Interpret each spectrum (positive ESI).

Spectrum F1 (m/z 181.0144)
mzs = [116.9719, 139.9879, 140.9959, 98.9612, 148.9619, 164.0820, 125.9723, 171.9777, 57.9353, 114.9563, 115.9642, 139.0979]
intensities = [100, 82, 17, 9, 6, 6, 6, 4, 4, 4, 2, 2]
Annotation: Reads as inorganic or metal-containing ion. Retention time: 6.4 min.

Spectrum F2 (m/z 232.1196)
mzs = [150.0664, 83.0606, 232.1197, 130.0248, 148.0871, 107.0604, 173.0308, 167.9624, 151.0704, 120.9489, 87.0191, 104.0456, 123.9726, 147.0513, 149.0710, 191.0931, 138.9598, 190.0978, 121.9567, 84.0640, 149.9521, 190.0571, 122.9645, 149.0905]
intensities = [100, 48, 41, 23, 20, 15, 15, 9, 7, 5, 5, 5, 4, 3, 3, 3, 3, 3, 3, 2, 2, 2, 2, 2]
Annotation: Ion C11H14N5O+, likely [M+H]+ of C11H13N5O; structure open. Retention time: 6.4 min.
Assigned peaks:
  83.0606 C4H7N2+ (C7H7N3O lost)
  107.0604 C6H7N2+ (C5H7N3O lost)
  148.0871 C8H10N3+ (C3H4N2O lost)
  150.0664 C7H8N3O+ (C4H6N2 lost)
  232.1197 C11H14N5O+ precursor

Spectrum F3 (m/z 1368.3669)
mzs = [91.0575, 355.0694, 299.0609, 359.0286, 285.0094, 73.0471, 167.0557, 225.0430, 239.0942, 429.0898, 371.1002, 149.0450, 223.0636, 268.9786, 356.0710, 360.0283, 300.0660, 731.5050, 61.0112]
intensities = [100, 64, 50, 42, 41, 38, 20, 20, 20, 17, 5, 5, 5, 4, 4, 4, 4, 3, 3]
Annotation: Reads as siloxane background ion. Retention time: 6.4 min.

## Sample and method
Sample origin: Mus musculus
Instrument: Q Exactive
Preparation in this study: Fecal samples extracted and analysed by C18 reversed-phase UHPLC on a Thermo Q Exactive, positive-mode LC-MS/MS.
Latitude and longitude as deposited: 42.06 N, 87.67 W
Method: C18 RP UHPLC, Q Exactive, positive mode
Medium: regular chow diet
Time: day 4 of sleep disruption
Treatment: control (no sleep disruption)
Material: feces
Strain: C57BL/6N
Data set: ONR MouseStudy
